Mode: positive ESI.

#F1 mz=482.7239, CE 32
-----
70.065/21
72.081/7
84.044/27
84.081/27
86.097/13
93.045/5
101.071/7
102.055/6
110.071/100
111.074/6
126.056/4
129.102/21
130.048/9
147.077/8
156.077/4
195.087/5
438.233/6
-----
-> By mass alone: 147.077 C5H11N2O3+, 129.102 C6H13N2O+, 110.071 C5H8N3+, 102.055 C4H8NO2+, 101.071 C4H9N2O+, 93.045 C5H5N2+, 86.097 C5H12N+, 84.081 C5H10N+, 84.044 C4H6NO+, 72.081 C4H10N+, 70.065 C4H8N+. No confident formula. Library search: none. The spectrum may be mixed. Retention 293 s.

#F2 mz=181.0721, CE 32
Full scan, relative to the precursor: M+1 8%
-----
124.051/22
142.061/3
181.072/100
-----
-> Likely Theophylline, Cn1c(=O)c2[nH]cnc2n(C)c1=O (C7H8N4O2, [M+H]+). (p = 0.78). Retention 293 s.
Chance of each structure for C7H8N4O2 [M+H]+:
  0.78 Theophylline, Cn1c(=O)c2[nH]cnc2n(C)c1=O
  0.04 Paraxanthine, Cn1c(O)nc2ncn(C)c2c1=O
  0.18 none of these
Annotated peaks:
  m/z 181.072 precursor
  m/z 142.061 C5H8N3O2+ loss of C2HN
  m/z 124.051 C5H6N3O+ loss of C2H3NO

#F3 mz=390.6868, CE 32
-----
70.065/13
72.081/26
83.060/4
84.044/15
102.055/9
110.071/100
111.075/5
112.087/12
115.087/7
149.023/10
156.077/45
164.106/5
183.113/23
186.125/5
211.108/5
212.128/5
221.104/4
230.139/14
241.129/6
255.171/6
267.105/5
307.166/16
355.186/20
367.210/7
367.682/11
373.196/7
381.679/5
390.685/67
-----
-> By mass alone: 156.077 C6H10N3O2+, 115.087 C5H11N2O+, 112.087 C5H10N3+, 110.071 C5H8N3+, 102.055 C4H8NO2+, 84.044 C4H6NO+, 72.081 C4H10N+, 70.065 C4H8N+. No confident formula. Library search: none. The spectrum may be mixed. Retention 294 s.

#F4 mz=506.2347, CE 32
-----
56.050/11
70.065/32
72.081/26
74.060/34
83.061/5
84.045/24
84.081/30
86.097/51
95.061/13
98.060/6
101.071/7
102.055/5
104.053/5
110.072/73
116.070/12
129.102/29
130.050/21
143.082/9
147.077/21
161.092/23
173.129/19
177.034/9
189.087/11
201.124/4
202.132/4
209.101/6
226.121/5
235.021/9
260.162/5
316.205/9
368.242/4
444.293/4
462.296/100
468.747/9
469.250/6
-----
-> By mass alone: 173.129 C8H17N2O2+, 161.092 C6H13N2O3+, 147.077 C5H11N2O3+, 143.082 C6H11N2O2+, 130.050 C5H8NO3+, 129.102 C6H13N2O+, 116.070 C5H10NO2+, 110.072 C5H8N3+, 101.071 C4H9N2O+, 98.060 C5H8NO+, 95.061 C5H7N2+, 86.097 C5H12N+, 84.081 C5H10N+, 84.045 C4H6NO+, 74.060 C3H8NO+, 72.081 C4H10N+, 70.065 C4H8N+, 56.050 C3H6N+. No confident formula. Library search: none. The spectrum may be mixed. Retention 294 s.

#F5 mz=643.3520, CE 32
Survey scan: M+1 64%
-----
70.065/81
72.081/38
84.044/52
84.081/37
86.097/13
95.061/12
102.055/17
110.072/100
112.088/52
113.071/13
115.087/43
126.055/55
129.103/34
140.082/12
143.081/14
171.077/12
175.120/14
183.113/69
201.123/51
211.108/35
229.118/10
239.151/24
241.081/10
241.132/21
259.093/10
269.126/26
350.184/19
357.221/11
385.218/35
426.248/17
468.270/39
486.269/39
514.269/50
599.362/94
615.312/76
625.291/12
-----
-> Mass differences fit CO2 to 599.362. By mass alone: 143.081 C6H11N2O2+, 140.082 C6H10N3O+, 129.103 C6H13N2O+, 113.071 C5H9N2O+, 110.072 C5H8N3+, 102.055 C4H8NO2+, 86.097 C5H12N+, 84.081 C5H10N+, 84.044 C4H6NO+, 72.081 C4H10N+, 70.065 C4H8N+. No confident formula. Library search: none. Retention 294 s.

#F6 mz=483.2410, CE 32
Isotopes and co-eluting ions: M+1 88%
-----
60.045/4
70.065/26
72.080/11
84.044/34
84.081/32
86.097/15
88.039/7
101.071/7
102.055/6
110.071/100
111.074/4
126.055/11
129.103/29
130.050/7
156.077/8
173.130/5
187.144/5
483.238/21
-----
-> By mass alone: 156.077 C6H10N3O2+, 130.050 C5H8NO3+, 129.103 C6H13N2O+, 126.055 C6H8NO2+, 110.071 C5H8N3+, 102.055 C4H8NO2+, 101.071 C4H9N2O+, 88.039 C3H6NO2+, 86.097 C5H12N+, 84.081 C5H10N+, 84.044 C4H6NO+, 72.080 C4H10N+, 70.065 C4H8N+. No confident formula. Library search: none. Retention 294 s.

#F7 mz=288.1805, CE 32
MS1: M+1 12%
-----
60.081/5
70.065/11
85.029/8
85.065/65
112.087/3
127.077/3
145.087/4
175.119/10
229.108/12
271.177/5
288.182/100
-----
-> C14H26NO5+; most likely C14H25NO5 as [M+H]+. No structure assigned. (p = 0.81). Retention 295 s.
Annotated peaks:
  m/z 288.182 precursor
  m/z 229.108 C11H17O5+ loss of C3H9N
  m/z 145.087 C7H13O3+
  m/z 85.065 C5H9O+
  m/z 85.029 C4H5O2+
  m/z 70.065 C4H8N+
  m/z 60.081 C3H10N+

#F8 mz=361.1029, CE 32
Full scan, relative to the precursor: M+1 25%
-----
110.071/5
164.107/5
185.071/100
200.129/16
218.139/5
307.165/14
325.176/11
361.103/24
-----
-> Ion formula probably C17H17N2O7+. (p = 0.66). Retention 295 s.
Chance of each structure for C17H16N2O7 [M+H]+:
  0.09 O=C(O)C1OC(Oc2ccc3ccc4[nH]cnc4c3c2)C(O)C(O)C1O (in silico)
  0.05 O=C(O)C1OC(Oc2ccc3c(c2)Cc2ccnnc2-3)C(O)C(O)C1O (in silico)
  0.86 none of these
Annotated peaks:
  m/z 361.103 precursor
  m/z 185.071 C11H9N2O+

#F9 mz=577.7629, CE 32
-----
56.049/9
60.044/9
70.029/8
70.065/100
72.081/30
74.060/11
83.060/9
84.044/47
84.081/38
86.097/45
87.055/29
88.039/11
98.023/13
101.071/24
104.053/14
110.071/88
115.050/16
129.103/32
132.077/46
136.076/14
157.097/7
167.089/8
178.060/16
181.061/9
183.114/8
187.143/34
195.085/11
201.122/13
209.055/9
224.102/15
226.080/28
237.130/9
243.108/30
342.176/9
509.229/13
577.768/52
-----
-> By mass alone: 157.097 C7H13N2O2+, 136.076 C8H10NO+, 129.103 C6H13N2O+, 115.050 C4H7N2O2+, 110.071 C5H8N3+, 101.071 C4H9N2O+, 98.023 C4H4NO2+, 88.039 C3H6NO2+, 87.055 C3H7N2O+, 86.097 C5H12N+, 84.081 C5H10N+, 84.044 C4H6NO+, 83.060 C4H7N2+, 74.060 C3H8NO+, 72.081 C4H10N+, 70.065 C4H8N+, 70.029 C3H4NO+, 60.044 C2H6NO+, 56.049 C3H6N+. No confident formula. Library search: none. The spectrum may be mixed. Retention 295 s.

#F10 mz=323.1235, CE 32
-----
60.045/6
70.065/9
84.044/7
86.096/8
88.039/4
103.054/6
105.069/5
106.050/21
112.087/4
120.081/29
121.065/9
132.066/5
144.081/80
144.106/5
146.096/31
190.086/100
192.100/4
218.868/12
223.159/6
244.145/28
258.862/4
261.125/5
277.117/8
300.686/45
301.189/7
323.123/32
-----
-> Ion formula probably C15H19N2O6+. (p = 0.59) The spectrum may be mixed. Retention 295 s.
Annotated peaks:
  m/z 323.123 precursor
  m/z 190.086 C11H12NO2+
  m/z 146.096 C10H12N+
  m/z 144.081 C10H10N+
  m/z 132.066 C5H10NO3+
  m/z 121.065 C8H9O+
  m/z 120.081 C8H10N+
  m/z 106.050 C3H8NO3+
  m/z 105.069 C8H9+
  m/z 103.054 C8H7+
  m/z 88.039 C3H6NO2+
  m/z 86.096 C5H12N+
  m/z 84.044 C4H6NO+
  m/z 70.065 C4H8N+
  m/z 60.045 C2H6NO+

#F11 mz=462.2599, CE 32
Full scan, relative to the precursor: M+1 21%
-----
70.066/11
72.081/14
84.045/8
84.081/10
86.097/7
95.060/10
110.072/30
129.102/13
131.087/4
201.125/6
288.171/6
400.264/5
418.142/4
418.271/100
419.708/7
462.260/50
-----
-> Mass differences fit CO2 to 418.271. Tentative formulas, best first: C24H36N3O6+ 0.57. The first would be C24H35N3O6 as [M+H]+. Assuming C24H36N3O6+: main product ions: 418.271 C23H36N3O4+, 288.171 C16H22N3O2+, 129.102 C6H13N2O+, 110.072 C5H8N3+, 95.060 C5H7N2+, 86.097 C5H12N+, 84.081 C5H10N+, 84.045 C4H6NO+, 72.081 C4H10N+, 70.066 C4H8N+. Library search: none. Retention 297 s.

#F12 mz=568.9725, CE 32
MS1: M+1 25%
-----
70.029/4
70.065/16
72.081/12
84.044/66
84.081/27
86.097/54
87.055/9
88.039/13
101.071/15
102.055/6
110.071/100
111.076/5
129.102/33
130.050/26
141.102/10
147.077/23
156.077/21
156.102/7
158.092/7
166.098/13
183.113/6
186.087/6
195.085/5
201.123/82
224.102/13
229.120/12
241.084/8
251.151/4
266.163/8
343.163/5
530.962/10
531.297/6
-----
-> By mass alone: 166.098 C8H12N3O+, 156.102 C8H14NO2+, 156.077 C6H10N3O2+, 147.077 C5H11N2O3+, 141.102 C7H13N2O+, 130.050 C5H8NO3+, 129.102 C6H13N2O+, 110.071 C5H8N3+, 102.055 C4H8NO2+, 101.071 C4H9N2O+, 88.039 C3H6NO2+, 87.055 C3H7N2O+, 86.097 C5H12N+, 84.081 C5H10N+, 84.044 C4H6NO+, 72.081 C4H10N+, 70.065 C4H8N+. No confident formula. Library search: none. Retention 297 s.

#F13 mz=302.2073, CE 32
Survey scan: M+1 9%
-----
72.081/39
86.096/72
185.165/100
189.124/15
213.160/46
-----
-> [M+H]+ of C14H27N3O4; a weak lead is Ile-Val-Ala, CCC(C)C(N)C(=O)NC(C(=O)NC(C)C(=O)O)C(C)C or something close to it. Likely class: Polypeptides. (p = 0.51). Retention 298 s.
Chance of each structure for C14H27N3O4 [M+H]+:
  0.24 Ile-Val-Ala, CCC(C)C(N)C(=O)NC(C(=O)NC(C)C(=O)O)C(C)C
  0.04 Val-Ile-Ala, CCC(C)C(NC(=O)C(N)C(C)C)C(=O)NC(C)C(=O)O
  0.03 Leu-Val-Ala, CC(C)CC(N)C(=O)NC(C(=O)NC(C)C(=O)O)C(C)C
  0.69 none of these
Annotated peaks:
  m/z 213.160 C11H21N2O2+ loss of C3H7NO2
  m/z 189.124 C8H17N2O3+
  m/z 185.165 C10H21N2O+
  m/z 86.096 C5H12N+
  m/z 72.081 C4H10N+

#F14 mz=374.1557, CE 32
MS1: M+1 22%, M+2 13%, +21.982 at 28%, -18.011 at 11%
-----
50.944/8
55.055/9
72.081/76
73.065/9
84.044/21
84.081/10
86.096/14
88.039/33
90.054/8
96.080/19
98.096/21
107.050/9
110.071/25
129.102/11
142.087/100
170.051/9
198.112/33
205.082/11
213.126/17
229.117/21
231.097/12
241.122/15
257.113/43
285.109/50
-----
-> Ion formula probably C15H24N3O8+. This spectrum alone may not be enough to confirm it. (p = 0.66). Retention 298 s.
Annotated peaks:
  m/z 285.109 C12H17N2O6+ loss of C3H7NO2
  m/z 257.113 C11H17N2O5+
  m/z 241.122 C14H15N3O+•
  m/z 231.097 C9H15N2O5+
  m/z 213.126 C13H15N3+•
  m/z 205.082 C7H13N2O5+
  m/z 198.112 C10H16NO3+
  m/z 142.087 C7H12NO2+
  m/z 129.102 C6H13N2O+
  m/z 110.071 C5H8N3+
  m/z 107.050 C7H7O+
  m/z 98.096 C6H12N+
  m/z 96.080 C6H10N+
  m/z 90.054 C3H8NO2+
  m/z 88.039 C3H6NO2+
  m/z 86.096 C5H12N+
  m/z 84.081 C5H10N+
  m/z 84.044 C4H6NO+
  m/z 73.065 C4H9O+
  m/z 72.081 C4H10N+
  m/z 55.055 C4H7+

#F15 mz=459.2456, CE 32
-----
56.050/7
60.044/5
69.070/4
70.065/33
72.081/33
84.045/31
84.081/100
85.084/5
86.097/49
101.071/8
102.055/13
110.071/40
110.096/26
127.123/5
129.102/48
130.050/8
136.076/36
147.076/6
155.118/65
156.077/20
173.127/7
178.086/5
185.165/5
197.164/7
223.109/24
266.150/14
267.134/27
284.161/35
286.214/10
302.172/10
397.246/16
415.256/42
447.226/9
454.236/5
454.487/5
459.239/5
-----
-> Mass differences fit CO2 to 415.256. By mass alone: 156.077 C6H10N3O2+, 155.118 C8H15N2O+, 147.076 C5H11N2O3+, 136.076 C8H10NO+, 130.050 C5H8NO3+, 129.102 C6H13N2O+, 110.096 C7H12N+, 110.071 C5H8N3+, 102.055 C4H8NO2+, 101.071 C4H9N2O+, 86.097 C5H12N+, 84.081 C5H10N+, 84.045 C4H6NO+, 72.081 C4H10N+, 70.065 C4H8N+, 60.044 C2H6NO+, 56.050 C3H6N+. Tentative formulas, best first: C20H35N4O8+ 0.32. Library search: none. The spectrum may be mixed. Retention 299 s.

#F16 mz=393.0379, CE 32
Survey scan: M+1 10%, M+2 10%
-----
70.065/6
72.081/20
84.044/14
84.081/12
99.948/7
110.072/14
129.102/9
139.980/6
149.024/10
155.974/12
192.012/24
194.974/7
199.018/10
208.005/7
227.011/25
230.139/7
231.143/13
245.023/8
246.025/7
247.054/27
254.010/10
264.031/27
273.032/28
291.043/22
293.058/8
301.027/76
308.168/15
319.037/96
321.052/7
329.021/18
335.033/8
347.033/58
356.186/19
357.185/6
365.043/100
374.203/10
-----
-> Mass differences fit CO to 365.043, CH2O2 to 347.033, C2H2O3 to 319.037. By mass alone: 110.072 C5H8N3+, 84.081 C5H10N+, 84.044 C4H6NO+, 72.081 C4H10N+, 70.065 C4H8N+. Tentative formulas, best first: C10H14N6O7PS+ 0.11. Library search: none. Retention 299 s.

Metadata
Species: Homo sapiens
MS platform: Thermo Q Exactive HF-X Orbitrap
Birth outcome: Not-live birth
Clinical group: low semen quality
Material: seminal plasma
This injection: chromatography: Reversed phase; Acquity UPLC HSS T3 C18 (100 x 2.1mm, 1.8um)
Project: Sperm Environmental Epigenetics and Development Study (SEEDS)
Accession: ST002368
